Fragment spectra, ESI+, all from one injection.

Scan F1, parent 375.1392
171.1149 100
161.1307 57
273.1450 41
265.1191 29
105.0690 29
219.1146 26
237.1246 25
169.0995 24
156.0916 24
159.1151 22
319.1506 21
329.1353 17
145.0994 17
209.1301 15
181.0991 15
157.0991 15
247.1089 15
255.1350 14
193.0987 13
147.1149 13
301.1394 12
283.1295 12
Precursor loses CH2O2 to 329.1353, C2H2O3 to 301.1394. Ranked ion formulas (unconfirmed): C18H24NaO7+ (100% of fragment height). tR 2.5 min.

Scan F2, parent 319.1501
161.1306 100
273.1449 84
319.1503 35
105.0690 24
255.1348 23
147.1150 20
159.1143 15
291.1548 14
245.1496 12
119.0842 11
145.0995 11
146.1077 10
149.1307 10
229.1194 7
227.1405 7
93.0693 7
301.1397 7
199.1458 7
Precursor loses CO to 291.1548, CH2O2 to 273.1449, CH2O2 + H2O to 255.1348, C2H2O3 to 245.1496. tR 2.6 min.

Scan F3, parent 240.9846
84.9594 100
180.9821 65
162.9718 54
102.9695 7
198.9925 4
Reads as inorganic or metal-containing ion. Confidence 0.80. tR 2.6 min.

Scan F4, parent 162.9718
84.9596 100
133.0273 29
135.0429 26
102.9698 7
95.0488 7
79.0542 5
Likely calcium adduct ion: CaC3H7O3S+. Confidence 0.60. tR 2.6 min.

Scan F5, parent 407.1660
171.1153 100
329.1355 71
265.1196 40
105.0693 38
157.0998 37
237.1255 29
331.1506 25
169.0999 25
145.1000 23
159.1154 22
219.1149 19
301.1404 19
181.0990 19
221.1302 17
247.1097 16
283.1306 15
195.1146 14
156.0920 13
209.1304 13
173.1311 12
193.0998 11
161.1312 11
Ranked ion formulas (unconfirmed): C19H28NaO8+ (100% of fragment height). tR 2.6 min.

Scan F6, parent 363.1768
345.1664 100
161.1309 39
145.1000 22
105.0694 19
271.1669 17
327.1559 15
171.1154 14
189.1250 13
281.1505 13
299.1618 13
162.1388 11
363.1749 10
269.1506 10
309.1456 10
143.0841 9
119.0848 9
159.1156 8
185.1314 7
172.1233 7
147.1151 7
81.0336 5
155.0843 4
The ion is C20H27O6+. A better scan would help confirm this. tR 2.6 min.

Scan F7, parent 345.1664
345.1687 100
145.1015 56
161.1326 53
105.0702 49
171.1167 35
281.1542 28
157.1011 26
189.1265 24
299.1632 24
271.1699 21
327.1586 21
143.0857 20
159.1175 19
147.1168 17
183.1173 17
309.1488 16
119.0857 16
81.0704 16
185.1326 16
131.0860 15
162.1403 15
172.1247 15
Precursor loses H2O to 327.1586, CH2O2 to 299.1632. Fragments with one fitting formula: 159.1175 C12H15+, 145.1015 C11H13+, 131.0860 C10H11+, 105.0702 C8H9+, 81.0704 C6H9+. Ranked ion formulas (unconfirmed): C18H26NaO5+ (100% of fragment height). tR 2.6 min.

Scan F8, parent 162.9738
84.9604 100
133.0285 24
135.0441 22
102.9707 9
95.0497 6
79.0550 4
Likely calcium adduct ion: CaC3H7O3S+. Confidence 0.60. tR 2.6 min.

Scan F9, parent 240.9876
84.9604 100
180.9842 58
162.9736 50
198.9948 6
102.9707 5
Reads as inorganic or metal-containing ion. Confidence 0.80. tR 2.7 min.

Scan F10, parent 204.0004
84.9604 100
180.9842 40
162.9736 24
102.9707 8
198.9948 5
Reads as inorganic or metal-containing ion. Confidence 0.80. tR 2.7 min.

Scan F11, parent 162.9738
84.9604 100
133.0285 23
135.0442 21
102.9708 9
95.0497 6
Likely calcium adduct ion: CaC3H7O3S+. Confidence 0.60. tR 2.7 min.

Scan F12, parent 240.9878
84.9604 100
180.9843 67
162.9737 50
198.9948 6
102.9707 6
Reads as inorganic or metal-containing ion. Confidence 0.80. tR 2.7 min.

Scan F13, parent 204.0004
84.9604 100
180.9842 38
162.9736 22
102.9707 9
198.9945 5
Reads as inorganic or metal-containing ion. Confidence 0.80. tR 2.7 min.

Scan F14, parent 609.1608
161.0597 100 C10H9O2+
287.0549 60 C15H11O6+
133.0649 13 C9H9O+
Tentatively COc1ccc(C=CC(=O)OCC2OC(Oc3c(-c4ccc(O)cc4)oc4cc(O)cc(O)c4c3=O)C(O)C(O)C2O)cc1 or a related isomer (C31H28O13, [M+H]+). Confidence 0.52. tR 2.7 min.
Structure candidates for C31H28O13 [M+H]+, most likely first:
COc1ccc(C=CC(=O)OCC2OC(Oc3c(-c4ccc(O)cc4)oc4cc(O)cc(O)c4c3=O)C(O)C(O)C2O)cc1: 0.21
none of these: 0.79

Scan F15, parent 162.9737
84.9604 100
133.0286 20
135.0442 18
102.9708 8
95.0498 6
Likely calcium adduct ion: CaC3H7O3S+. Confidence 0.60. tR 2.7 min.

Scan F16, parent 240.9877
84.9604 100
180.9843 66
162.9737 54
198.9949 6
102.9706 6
Reads as inorganic or metal-containing ion. Confidence 0.80. tR 2.7 min.

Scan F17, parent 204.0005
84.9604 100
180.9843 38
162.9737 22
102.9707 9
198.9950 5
Reads as inorganic or metal-containing ion. Confidence 0.80. tR 2.8 min.

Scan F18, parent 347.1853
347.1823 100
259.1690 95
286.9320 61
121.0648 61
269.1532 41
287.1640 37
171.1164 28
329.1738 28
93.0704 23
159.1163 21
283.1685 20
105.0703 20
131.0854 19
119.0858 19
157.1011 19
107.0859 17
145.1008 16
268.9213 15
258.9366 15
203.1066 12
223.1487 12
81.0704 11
Precursor loses H2O to 329.1738, C2H4O2 to 287.1640, CH2O2 + H2O to 283.1685. Fragments with one fitting formula: 119.0858 C9H11+, 107.0859 C8H11+, 105.0703 C8H9+, 93.0704 C7H9+, 81.0704 C6H9+. tR 2.8 min.

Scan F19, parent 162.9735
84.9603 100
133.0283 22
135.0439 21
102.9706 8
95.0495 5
Likely calcium adduct ion: CaC3H7O3S+. Confidence 0.60. tR 2.8 min.

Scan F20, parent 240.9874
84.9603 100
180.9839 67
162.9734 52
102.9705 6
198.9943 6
Reads as inorganic or metal-containing ion. Confidence 0.80. tR 2.8 min.

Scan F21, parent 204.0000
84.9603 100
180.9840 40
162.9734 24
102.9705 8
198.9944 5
Reads as inorganic or metal-containing ion. Confidence 0.80. tR 2.8 min.

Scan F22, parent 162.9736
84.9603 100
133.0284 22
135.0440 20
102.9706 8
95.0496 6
Likely calcium adduct ion: CaC3H7O3S+. Confidence 0.60. tR 2.8 min.

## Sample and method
Organism: Tabernaemontana coffeoides
MS platform: Q Exactive
Extract: ethyl acetate (100%)
Material: leaves
Method: Q Exactive, reverse phase C18, ESI positive
Data set: sdiv ecometabolomics toydataset
